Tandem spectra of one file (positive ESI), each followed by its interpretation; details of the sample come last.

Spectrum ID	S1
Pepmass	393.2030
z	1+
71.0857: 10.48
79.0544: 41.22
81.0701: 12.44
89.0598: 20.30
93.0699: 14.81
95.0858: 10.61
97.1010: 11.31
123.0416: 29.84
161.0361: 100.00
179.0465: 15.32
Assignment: Small ions: 97.1010 C7H13+, 95.0858 C7H11+, 93.0699 C7H9+, 89.0598 C4H9O2+, 81.0701 C6H9+, 79.0544 C6H7+, 71.0857 C5H11+. Candidate ion formulas, none certain: C18H34O7P+ (78% of fragment height). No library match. Eluted at 4.7 min.

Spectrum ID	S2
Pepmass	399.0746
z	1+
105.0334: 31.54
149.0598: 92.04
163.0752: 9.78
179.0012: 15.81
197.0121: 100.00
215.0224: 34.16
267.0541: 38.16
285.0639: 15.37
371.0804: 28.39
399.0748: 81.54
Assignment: Precursor loses CO to 371.0804. Candidate ion formulas, none certain: C17H19O9S+ (97% of fragment height). Top candidate: [M+H]+ of C17H18O9S. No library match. Eluted at 4.9 min.

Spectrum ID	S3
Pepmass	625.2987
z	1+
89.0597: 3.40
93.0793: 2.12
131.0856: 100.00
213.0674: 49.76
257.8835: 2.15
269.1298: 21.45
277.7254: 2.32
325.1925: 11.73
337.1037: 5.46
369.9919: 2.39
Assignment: Small ions: 131.0856 C10H11+. Candidate ion formulas, none certain: C28H50O13P+ (87% of fragment height); C33H46NaO10+ (87% of fragment height). Top candidate: [M+H]+ of C28H49O13P. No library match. Eluted at 4.9 min.

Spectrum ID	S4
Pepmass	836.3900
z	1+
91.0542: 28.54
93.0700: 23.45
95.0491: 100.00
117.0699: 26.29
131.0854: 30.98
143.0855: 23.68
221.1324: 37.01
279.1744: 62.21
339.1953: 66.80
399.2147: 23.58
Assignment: Small ions: 143.0855 C11H11+, 131.0854 C10H11+, 117.0699 C9H9+, 95.0491 C6H7O+, 93.0700 C7H9+, 91.0542 C7H7+. Formula: undetermined. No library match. Eluted at 4.6 min.

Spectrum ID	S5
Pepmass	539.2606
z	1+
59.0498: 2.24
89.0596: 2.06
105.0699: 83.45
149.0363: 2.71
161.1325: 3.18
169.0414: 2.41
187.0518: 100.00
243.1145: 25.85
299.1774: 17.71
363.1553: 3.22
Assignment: Small ions: 105.0699 C8H9+. Candidate ion formulas, none certain: C24H44O11P+ (88% of fragment height); C29H40NaO8+ (85% of fragment height). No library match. Eluted at 4.8 min.

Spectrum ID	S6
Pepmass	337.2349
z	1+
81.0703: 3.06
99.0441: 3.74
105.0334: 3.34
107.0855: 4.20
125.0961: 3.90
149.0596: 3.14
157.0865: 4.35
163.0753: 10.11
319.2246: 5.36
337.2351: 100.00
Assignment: Precursor loses H2O to 319.2246. Peaks explained: 319.2246 C18H32NaO3+, 157.0865 C8H13O3+, 125.0961 C8H13O+, 107.0855 C8H11+. Best ion formula, uncertain: C18H34NaO4+. Eluted at 4.5 min.
Structure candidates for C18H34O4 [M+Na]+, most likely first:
- ethyl 3-hydroxy-11-oxohexadecanoate, CCCCCC(=O)CCCCCCCC(O)CC(=O)OCC (0.05)
- something else (0.95)

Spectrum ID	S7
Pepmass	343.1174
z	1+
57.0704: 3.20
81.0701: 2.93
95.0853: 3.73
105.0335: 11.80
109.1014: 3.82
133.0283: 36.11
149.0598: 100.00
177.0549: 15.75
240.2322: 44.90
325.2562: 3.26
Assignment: C19H19O6+; most likely C19H18O6 as [M+H]+. No structure assigned. Likely class: Benzene and substituted derivatives. Eluted at 4.6 min.
Structure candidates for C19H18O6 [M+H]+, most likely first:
- 2-[2-(2-oxo-2-phenylacetyl)oxyethoxy]ethyl benzoate, O=C(OCCOCCOC(=O)c1ccccc1)C(=O)c1ccccc1 (0.30)
- O=Cc1ccccc1C(=O)OCCOCCOC(=O)c1ccccc1 (in silico) (0.03)
- something else (0.67)

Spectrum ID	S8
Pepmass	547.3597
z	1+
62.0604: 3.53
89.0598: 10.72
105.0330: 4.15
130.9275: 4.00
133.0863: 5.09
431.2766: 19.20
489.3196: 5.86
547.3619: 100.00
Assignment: C30H52NaO7+; most likely C30H52O7 as [M+Na]+. No structure assigned. A better scan would help confirm this. Eluted at 4.6 min.

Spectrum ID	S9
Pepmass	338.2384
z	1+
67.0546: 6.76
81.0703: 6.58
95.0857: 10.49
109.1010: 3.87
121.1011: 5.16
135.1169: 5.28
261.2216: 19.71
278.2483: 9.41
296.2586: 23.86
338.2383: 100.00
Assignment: Small ions: 135.1169 C10H15+, 121.1011 C9H13+, 109.1010 C8H13+, 95.0857 C7H11+, 81.0703 C6H9+, 67.0546 C5H7+. Formula: undetermined. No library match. Eluted at 4.5 min.

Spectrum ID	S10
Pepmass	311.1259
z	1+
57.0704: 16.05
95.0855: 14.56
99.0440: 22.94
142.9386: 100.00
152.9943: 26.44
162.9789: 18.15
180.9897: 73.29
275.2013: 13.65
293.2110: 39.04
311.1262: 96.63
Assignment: Small ions: 99.0440 C5H7O2+, 95.0855 C7H11+, 57.0704 C4H9+. Formula: undetermined. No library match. Eluted at 4.7 min.

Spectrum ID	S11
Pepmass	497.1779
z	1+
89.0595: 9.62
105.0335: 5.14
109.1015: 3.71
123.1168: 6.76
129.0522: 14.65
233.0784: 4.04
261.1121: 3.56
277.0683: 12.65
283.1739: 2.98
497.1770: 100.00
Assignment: Best ion formula, uncertain: C25H30NaO9+. Eluted at 4.5 min.

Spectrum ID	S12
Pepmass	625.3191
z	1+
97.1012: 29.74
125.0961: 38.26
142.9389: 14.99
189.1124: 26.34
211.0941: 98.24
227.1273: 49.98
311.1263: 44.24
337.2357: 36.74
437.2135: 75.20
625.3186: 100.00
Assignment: Main product ions: 437.2135 C21H34NaO8+, 211.0941 C9H16NaO4+. Best ion formula, uncertain: C30H50NaO12+. Eluted at 4.7 min.

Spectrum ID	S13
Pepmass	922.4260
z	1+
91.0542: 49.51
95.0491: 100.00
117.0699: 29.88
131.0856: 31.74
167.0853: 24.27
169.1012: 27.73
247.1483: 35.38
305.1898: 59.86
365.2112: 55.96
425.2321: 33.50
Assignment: Small ions: 169.1012 C13H13+, 131.0856 C10H11+, 117.0699 C9H9+, 95.0491 C6H7O+, 91.0542 C7H7+. Formula: undetermined. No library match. Eluted at 4.7 min.

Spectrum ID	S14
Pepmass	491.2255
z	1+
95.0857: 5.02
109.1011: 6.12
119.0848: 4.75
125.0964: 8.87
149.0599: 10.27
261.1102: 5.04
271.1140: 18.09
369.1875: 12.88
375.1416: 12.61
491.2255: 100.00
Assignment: C24H36NaO9+; most likely C24H36O9 as [M+Na]+. No structure assigned. Likely class: Benzene and substituted derivatives. Eluted at 4.8 min.

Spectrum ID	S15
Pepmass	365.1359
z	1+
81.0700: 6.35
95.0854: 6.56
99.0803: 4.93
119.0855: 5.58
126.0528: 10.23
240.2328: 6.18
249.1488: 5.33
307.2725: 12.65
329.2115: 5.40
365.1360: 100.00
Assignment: Best ion formula, uncertain: C20H22NaO5+. Eluted at 4.5 min.
Structure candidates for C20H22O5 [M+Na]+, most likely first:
- CCOc1cc2c(cc1OCC)C(c1ccc(OC)cc1)OC(=O)C2 (0.15)
- COc1ccc(C2CC(=O)c3c(oc(C(=O)OC(C)C)c3C)C2)cc1 (0.07)
- something else (0.78)

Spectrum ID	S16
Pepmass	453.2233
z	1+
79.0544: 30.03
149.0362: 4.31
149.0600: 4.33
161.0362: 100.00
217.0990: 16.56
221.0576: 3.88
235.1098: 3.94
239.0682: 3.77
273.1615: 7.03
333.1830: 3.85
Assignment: Small ions: 79.0544 C6H7+. Candidate ion formulas, none certain: C25H34NaO6+ (97% of fragment height). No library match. Eluted at 4.6 min.

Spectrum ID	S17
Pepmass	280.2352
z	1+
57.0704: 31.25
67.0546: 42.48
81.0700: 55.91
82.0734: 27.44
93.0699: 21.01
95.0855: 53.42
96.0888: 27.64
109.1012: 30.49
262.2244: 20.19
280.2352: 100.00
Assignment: Precursor loses H2O to 262.2244. Composition C18H31O2+; not identified further. Likely class: Fatty Acyls. What was isolated is the M+1 isotope of that ion. Eluted at 4.8 min.

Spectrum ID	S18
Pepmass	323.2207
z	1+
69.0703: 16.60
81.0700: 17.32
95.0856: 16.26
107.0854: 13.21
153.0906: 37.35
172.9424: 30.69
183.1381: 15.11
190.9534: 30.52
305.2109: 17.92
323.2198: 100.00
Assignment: Precursor loses H2O to 305.2109. Small ions: 107.0854 C8H11+, 95.0856 C7H11+, 81.0700 C6H9+, 69.0703 C5H9+. Formula: undetermined. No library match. Eluted at 4.7 min.

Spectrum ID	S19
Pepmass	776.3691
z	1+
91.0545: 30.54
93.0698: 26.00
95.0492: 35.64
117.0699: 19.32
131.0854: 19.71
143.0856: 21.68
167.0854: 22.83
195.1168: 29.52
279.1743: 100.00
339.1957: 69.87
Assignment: Assigned ions: 339.1957 C22H27O3+, 279.1743 C20H23O+, 195.1168 C15H15+, 95.0492 C6H7O+, 93.0698 C7H9+, 91.0545 C7H7+. C36H58NO17+; most likely C36H54O17 as [M+NH4]+. No structure assigned. Eluted at 4.6 min.

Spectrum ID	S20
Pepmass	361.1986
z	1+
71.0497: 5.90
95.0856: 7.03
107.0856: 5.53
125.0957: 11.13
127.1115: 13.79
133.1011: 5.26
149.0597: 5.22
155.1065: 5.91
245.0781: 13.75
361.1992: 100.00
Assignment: Best ion formula, uncertain: C19H30NaO5+. Eluted at 4.6 min.

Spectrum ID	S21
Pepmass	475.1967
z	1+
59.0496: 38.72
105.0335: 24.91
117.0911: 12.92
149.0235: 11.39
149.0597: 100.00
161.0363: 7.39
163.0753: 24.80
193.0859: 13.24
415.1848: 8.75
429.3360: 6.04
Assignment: C25H31O9+; most likely C25H30O9 as [M+H]+. No structure assigned. Likely class: Benzene and substituted derivatives. A better scan would help confirm this. Eluted at 4.6 min.

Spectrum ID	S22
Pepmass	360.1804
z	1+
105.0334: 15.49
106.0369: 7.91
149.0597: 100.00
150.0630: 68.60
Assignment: Best ion formula, uncertain: C20H26NO5+. This ion alone may not settle the call. Eluted at 4.9 min.

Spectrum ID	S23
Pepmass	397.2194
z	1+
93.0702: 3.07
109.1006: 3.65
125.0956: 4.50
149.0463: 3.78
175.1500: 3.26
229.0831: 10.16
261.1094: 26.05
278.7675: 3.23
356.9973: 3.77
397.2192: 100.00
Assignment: Small ions: 109.1006 C8H13+, 93.0702 C7H9+. Formula: undetermined. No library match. Eluted at 4.8 min.

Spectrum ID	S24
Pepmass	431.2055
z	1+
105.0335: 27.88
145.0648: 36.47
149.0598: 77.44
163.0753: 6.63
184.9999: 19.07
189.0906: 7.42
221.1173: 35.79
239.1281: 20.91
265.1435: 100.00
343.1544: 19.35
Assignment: Best ion formula, uncertain: C24H31O7+. This ion alone may not settle the call. Eluted at 4.7 min.

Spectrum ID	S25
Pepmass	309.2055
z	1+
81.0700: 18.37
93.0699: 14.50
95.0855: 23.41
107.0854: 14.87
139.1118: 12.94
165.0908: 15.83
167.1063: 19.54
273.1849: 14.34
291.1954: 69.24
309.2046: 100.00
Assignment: Precursor loses H2O to 291.1954, 2 H2O to 273.1849. Tentatively the lipid FA 18:4;O2 (C18H28O4, [M+H]+). Eluted at 4.6 min.

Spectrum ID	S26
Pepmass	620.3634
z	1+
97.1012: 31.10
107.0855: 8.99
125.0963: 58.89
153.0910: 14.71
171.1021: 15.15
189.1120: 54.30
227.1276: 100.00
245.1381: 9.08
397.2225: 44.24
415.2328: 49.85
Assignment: Assigned ions: 227.1276 C12H19O4+, 189.1120 C9H17O4+, 125.0963 C8H13O+. Best ion formula, uncertain: C30H54NO12+. Eluted at 4.7 min.

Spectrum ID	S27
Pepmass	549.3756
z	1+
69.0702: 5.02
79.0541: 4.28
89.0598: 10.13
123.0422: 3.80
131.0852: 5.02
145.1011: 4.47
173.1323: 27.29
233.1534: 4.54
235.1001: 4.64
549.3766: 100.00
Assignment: Small ions: 173.1323 C13H17+, 145.1011 C11H13+, 131.0852 C10H11+, 89.0598 C4H9O2+, 79.0541 C6H7+, 69.0702 C5H9+. Formula: undetermined. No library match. Eluted at 4.6 min.

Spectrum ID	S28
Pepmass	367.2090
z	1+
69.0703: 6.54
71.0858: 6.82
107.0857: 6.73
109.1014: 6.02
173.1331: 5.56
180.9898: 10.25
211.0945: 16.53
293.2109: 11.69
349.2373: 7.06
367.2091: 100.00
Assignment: Best ion formula, uncertain: C18H32NaO6+. Eluted at 4.8 min.

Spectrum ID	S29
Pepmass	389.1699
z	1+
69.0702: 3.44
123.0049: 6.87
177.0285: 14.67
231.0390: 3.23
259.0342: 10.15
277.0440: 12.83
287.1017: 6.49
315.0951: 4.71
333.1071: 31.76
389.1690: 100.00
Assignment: Precursor loses C4H8 to 333.1071. C16H31NaO7P+; most likely C16H31O7P as [M+Na]+. No structure assigned. Likely class: Organic phosphonic acids and derivatives. Eluted at 4.7 min.

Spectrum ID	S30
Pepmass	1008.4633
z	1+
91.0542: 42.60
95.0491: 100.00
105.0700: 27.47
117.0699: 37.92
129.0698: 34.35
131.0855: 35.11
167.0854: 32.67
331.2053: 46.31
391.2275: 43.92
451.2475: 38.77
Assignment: Small ions: 131.0855 C10H11+, 129.0698 C10H9+, 117.0699 C9H9+, 105.0700 C8H9+, 95.0491 C6H7O+, 91.0542 C7H7+. Formula: undetermined. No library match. Eluted at 4.8 min.

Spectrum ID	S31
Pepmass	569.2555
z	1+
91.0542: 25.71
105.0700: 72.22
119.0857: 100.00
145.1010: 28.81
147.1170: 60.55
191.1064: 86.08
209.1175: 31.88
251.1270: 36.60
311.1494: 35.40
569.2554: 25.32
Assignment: Small ions: 147.1170 C11H15+, 145.1010 C11H13+, 119.0857 C9H11+, 105.0700 C8H9+, 91.0542 C7H7+. Candidate ion formulas, none certain: C23H41N2O14+ (97% of fragment height). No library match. Eluted at 4.8 min.

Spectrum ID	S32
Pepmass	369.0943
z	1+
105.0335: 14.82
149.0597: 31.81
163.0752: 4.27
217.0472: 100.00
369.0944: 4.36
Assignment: Candidate ion formulas, none certain: C18H18NaO7+ (100% of fragment height). Top candidate: [M+Na]+ of C18H18O7. Assuming C18H18NaO7+: main product ions: 217.0472 C10H10NaO4+, 149.0597 C9H9O2+. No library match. Eluted at 4.6 min.

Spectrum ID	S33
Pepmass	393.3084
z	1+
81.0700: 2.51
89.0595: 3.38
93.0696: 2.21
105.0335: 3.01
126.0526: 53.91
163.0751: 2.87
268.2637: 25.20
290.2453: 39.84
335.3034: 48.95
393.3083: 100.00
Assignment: Main product ions: 335.3034 C19H40N2NaO+, 290.2453 C17H33NNaO+, 268.2637 C17H34NO+, 163.0751 C10H11O2+, 126.0526 C4H9NNaO2+, 105.0335 C7H5O+. [M+Na]+ of C21H42N2O3; probably Myristamidopropyl betaine, CCCCCCCCCCCCCC(=O)NCCC[N+](C)(C)CC(=O)[O-] or a near isomer. Likely class: Carboxylic acids and derivatives. Eluted at 4.8 min.
Structure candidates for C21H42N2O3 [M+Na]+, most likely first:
- Myristamidopropyl betaine, CCCCCCCCCCCCCC(=O)NCCC[N+](C)(C)CC(=O)[O-] (0.73)
- something else (0.27)

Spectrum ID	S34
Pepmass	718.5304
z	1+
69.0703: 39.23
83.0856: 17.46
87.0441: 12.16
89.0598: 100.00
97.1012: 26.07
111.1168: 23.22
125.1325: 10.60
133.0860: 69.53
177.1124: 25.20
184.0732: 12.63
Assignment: Fragments: 177.1124 C8H17O4+, 133.0860 C6H13O3+, 111.1168 C8H15+, 97.1012 C7H13+, 89.0598 C4H9O2+, 69.0703 C5H9+. Tentatively CCCCCCCCCCCOCCOCCOCCOCCOCCOCCOCCOCCOCCOCCOCCOCCO or a related isomer (C35H72O13, [M+NH4]+). Eluted at 4.5 min.
Structure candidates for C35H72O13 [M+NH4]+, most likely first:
- CCCCCCCCCCCOCCOCCOCCOCCOCCOCCOCCOCCOCCOCCOCCOCCO (0.24)
- something else (0.76)

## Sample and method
Sample origin: Homo sapiens
Acquired on: Q Exactive
Method: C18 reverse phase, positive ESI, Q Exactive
Treatment: bacteriophage therapy with antibiotics
Material: nasal cavity swab
Extract: ethanol-water (1:1)
Time: day 5
Clinical group: Staphylococcus aureus device infection
Project: Bacteriophage
